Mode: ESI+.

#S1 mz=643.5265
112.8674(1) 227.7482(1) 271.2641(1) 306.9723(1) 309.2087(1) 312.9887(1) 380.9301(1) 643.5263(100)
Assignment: The ion is C39H72NaO5+. This ion alone may not settle the call. RT 21.7 min. Collision energy 25.

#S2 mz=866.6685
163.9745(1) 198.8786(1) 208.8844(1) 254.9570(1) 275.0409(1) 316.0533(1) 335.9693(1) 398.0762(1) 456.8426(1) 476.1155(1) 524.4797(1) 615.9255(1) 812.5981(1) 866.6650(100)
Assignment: The ion is C48H93NNaO10+. This ion alone may not settle the call. RT 21.0 min. Collision energy 25.

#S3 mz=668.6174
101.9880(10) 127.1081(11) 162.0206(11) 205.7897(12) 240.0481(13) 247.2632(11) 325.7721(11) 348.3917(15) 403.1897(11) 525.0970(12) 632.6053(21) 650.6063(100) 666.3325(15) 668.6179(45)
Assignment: A weak lead: Cer 41:1;O4, C41H81NO5, [M+H]+. RT 21.7 min. Collision energy 25.

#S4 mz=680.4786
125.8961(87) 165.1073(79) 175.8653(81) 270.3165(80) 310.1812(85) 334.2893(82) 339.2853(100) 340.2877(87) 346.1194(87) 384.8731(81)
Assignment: The ion is C42H67NO4P+. This ion alone may not settle the call. Much of the strong signal is not assigned to this ion. RT 20.3 min. Collision energy 25.

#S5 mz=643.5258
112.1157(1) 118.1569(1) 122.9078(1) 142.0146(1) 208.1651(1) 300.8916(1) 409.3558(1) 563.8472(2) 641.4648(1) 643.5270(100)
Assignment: The ion is C39H72NaO5+. This ion alone may not settle the call. RT 21.8 min. Collision energy 25.

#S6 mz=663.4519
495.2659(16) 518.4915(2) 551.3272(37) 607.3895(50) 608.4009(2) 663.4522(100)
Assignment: Fragments: 607.3895 C38H56O4P+, 551.3272 C34H48O4P+. Likely Tris(2,4-di-tert-butylphenyl)phosphate, CC(C)(C)c1ccc(OP(=O)(Oc2ccc(C(C)(C)C)cc2C(C)(C)C)Oc2ccc(C(C)(C)C)cc2C(C)(C)C)c(C(C)(C)C)c1 (C42H63O4P, [M+H]+). Likely class: Organic phosphoric acids and derivatives. Estimated probability 0.77. RT 20.6 min. Collision energy 25.
Possible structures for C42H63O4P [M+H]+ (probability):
Tris(2,4-di-tert-butylphenyl)phosphate, CC(C)(C)c1ccc(OP(=O)(Oc2ccc(C(C)(C)C)cc2C(C)(C)C)Oc2ccc(C(C)(C)C)cc2C(C)(C)C)c(C(C)(C)C)c1: 0.77
none of these: 0.23

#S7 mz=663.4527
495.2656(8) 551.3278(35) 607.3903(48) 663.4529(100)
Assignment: Likely Tris(2,4-di-tert-butylphenyl)phosphate, CC(C)(C)c1ccc(OP(=O)(Oc2ccc(C(C)(C)C)cc2C(C)(C)C)Oc2ccc(C(C)(C)C)cc2C(C)(C)C)c(C(C)(C)C)c1 (C42H63O4P, [M+H]+). RT 20.4 min. Collision energy 25.

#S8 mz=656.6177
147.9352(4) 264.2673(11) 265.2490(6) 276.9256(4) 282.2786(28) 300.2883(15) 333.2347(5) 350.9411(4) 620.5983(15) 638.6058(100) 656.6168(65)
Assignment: Neutral losses: H2O to 638.6058. Peaks explained: 638.6058 C40H80NO4+, 300.2883 C18H38NO2+, 282.2786 C18H36NO+. A weak lead: Cer 40:0;O4, C40H81NO5, [M+H]+. Estimated probability 0.53. RT 21.6 min. Collision energy 25.

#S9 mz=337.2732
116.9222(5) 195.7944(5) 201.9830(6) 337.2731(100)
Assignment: Tentative composition C21H37O3+. RT 20.8 min. Collision energy 25.

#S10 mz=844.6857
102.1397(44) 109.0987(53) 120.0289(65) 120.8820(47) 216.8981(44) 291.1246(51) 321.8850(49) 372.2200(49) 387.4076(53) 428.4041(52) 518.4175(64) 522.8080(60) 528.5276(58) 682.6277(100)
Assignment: Tentative composition C48H94NO10+. RT 21.4 min. Collision energy 25.

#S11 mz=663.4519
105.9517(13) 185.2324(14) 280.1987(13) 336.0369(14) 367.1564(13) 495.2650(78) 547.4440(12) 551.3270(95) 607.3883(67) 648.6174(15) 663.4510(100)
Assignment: Neutral losses: C4H8 to 607.3883. Assigned ions: 607.3883 C38H56O4P+, 551.3270 C34H48O4P+. Tentatively Tris(2,4-di-tert-butylphenyl)phosphate, CC(C)(C)c1ccc(OP(=O)(Oc2ccc(C(C)(C)C)cc2C(C)(C)C)Oc2ccc(C(C)(C)C)cc2C(C)(C)C)c(C(C)(C)C)c1 (C42H63O4P, [M+H]+). RT 21.3 min. Collision energy 25.

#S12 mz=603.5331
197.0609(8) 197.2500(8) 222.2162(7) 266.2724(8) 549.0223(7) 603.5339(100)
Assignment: Tentative composition C39H71O4+. A better scan would help confirm this. RT 21.9 min. Collision energy 25.

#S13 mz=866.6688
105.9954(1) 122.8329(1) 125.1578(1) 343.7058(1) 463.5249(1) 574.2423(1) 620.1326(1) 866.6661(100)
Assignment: The ion is C48H93NNaO10+. This ion alone may not settle the call. RT 21.0 min. Collision energy 25.

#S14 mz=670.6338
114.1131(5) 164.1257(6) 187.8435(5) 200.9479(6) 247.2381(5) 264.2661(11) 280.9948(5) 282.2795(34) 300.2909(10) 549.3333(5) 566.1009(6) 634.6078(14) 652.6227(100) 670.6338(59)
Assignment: The ion is C41H84NO5+. A better scan would help confirm this. RT 22.1 min. Collision energy 25.

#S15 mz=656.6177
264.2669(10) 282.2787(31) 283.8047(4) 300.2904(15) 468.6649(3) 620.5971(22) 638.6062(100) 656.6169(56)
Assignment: Neutral losses: H2O to 638.6062. Fragment formulas: 638.6062 C40H80NO4+, 282.2787 C18H36NO+, 264.2669 C18H34N+. A weak lead: Cer 40:0;O4, C40H81NO5, [M+H]+. Estimated probability 0.53. RT 21.5 min. Collision energy 25.

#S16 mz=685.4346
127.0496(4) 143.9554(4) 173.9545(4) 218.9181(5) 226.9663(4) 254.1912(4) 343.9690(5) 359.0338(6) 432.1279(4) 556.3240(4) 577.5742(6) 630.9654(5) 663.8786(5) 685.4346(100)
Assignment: The ion is C42H63NaO4P+. This ion alone may not settle the call. RT 20.3 min. Collision energy 25.

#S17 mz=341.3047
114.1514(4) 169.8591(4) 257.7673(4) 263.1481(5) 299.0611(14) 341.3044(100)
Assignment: Tentative composition C21H41O3+. A better scan would help confirm this. RT 21.9 min. Collision energy 25.

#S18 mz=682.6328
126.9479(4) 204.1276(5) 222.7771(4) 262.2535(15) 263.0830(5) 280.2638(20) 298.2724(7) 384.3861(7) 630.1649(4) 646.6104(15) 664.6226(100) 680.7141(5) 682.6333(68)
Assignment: Neutral losses: 2 H2O to 646.6104. C42H84NO5+; most likely C42H83NO5 as [M+H]+. No structure assigned. Likely class: Sphingolipids. A better scan would help confirm this. Estimated probability 0.93. RT 21.2 min. Collision energy 25.

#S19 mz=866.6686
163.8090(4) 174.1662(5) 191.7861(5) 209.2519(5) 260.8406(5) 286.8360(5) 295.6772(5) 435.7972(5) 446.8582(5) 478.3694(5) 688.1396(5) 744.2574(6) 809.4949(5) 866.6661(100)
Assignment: Tentative composition C48H93NNaO10+. This ion alone may not settle the call. RT 21.4 min. Collision energy 25.

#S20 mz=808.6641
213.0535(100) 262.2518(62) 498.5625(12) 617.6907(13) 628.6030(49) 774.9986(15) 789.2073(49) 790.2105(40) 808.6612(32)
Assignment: Tentative composition C48H90NO8+. This ion alone may not settle the call. RT 21.7 min. Collision energy 25.

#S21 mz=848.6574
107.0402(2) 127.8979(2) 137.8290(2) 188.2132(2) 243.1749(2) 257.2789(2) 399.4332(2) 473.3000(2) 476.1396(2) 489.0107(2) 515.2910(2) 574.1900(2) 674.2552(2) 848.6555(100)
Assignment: Tentative composition C48H91NNaO9+. This ion alone may not settle the call. RT 21.4 min. Collision energy 25.

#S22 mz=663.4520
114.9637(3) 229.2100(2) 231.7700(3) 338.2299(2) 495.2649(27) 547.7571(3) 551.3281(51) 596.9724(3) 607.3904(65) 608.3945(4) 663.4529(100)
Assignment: Likely Tris(2,4-di-tert-butylphenyl)phosphate, CC(C)(C)c1ccc(OP(=O)(Oc2ccc(C(C)(C)C)cc2C(C)(C)C)Oc2ccc(C(C)(C)C)cc2C(C)(C)C)c(C(C)(C)C)c1 (C42H63O4P, [M+H]+). RT 20.7 min. Collision energy 25.

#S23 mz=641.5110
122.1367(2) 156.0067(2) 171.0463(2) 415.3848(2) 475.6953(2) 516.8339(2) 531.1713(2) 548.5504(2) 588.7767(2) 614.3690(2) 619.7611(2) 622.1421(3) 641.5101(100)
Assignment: The ion is C39H70NaO5+. A better scan would help confirm this. RT 20.6 min. Collision energy 25.

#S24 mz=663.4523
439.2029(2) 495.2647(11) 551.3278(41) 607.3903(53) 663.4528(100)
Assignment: Likely Tris(2,4-di-tert-butylphenyl)phosphate, CC(C)(C)c1ccc(OP(=O)(Oc2ccc(C(C)(C)C)cc2C(C)(C)C)Oc2ccc(C(C)(C)C)cc2C(C)(C)C)c(C(C)(C)C)c1 (C42H63O4P, [M+H]+). RT 20.3 min. Collision energy 25.

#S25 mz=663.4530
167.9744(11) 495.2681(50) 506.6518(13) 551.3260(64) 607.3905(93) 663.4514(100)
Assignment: Tentatively Tris(2,4-di-tert-butylphenyl)phosphate, CC(C)(C)c1ccc(OP(=O)(Oc2ccc(C(C)(C)C)cc2C(C)(C)C)Oc2ccc(C(C)(C)C)cc2C(C)(C)C)c(C(C)(C)C)c1 (C42H63O4P, [M+H]+). RT 21.2 min. Collision energy 25.

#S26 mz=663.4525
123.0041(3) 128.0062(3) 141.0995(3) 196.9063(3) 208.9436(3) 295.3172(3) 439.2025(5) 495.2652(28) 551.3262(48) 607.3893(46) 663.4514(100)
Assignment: Neutral losses: C4H8 to 607.3893. Fragments: 607.3893 C38H56O4P+, 551.3262 C34H48O4P+. Likely Tris(2,4-di-tert-butylphenyl)phosphate, CC(C)(C)c1ccc(OP(=O)(Oc2ccc(C(C)(C)C)cc2C(C)(C)C)Oc2ccc(C(C)(C)C)cc2C(C)(C)C)c(C(C)(C)C)c1 (C42H63O4P, [M+H]+). Likely class: Organic phosphoric acids and derivatives. Estimated probability 0.78. RT 20.8 min. Collision energy 25.
Possible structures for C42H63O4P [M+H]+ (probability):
Tris(2,4-di-tert-butylphenyl)phosphate, CC(C)(C)c1ccc(OP(=O)(Oc2ccc(C(C)(C)C)cc2C(C)(C)C)Oc2ccc(C(C)(C)C)cc2C(C)(C)C)c(C(C)(C)C)c1: 0.78
tris(3,5-ditert-butylphenyl) phosphate, CC(C)(C)c1cc(OP(=O)(Oc2cc(C(C)(C)C)cc(C(C)(C)C)c2)Oc2cc(C(C)(C)C)cc(C(C)(C)C)c2)cc(C(C)(C)C)c1: 0.04
none of these: 0.18

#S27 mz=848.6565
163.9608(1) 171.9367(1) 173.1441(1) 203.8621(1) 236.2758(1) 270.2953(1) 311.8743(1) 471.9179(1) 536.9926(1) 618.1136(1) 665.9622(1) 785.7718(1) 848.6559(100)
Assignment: Tentative composition C48H91NNaO9+. This ion alone may not settle the call. RT 21.6 min. Collision energy 25.

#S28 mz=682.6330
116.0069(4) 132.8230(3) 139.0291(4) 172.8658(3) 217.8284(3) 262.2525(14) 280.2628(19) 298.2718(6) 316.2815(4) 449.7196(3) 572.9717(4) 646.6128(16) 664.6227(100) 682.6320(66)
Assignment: The ion is C42H84NO5+. RT 21.1 min. Collision energy 25.

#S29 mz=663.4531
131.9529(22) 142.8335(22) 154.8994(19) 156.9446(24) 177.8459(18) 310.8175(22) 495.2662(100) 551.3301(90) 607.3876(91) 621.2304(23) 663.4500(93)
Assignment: Neutral losses: C4H8 to 607.3876. The ion is C42H64O4P+. A better scan would help confirm this. RT 22.0 min. Collision energy 25.

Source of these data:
Source: Hevea pauciflora
MS platform: Thermo LTQ XL
Material: latex
Method: positive mode, reversed phase C18
Sample metadata: chromatography: Reversed phase; CERI L-column3 C18 Metal-Free column (100 x 2mm, 2µm); sample source: Latex; species: H. pauciflora
Data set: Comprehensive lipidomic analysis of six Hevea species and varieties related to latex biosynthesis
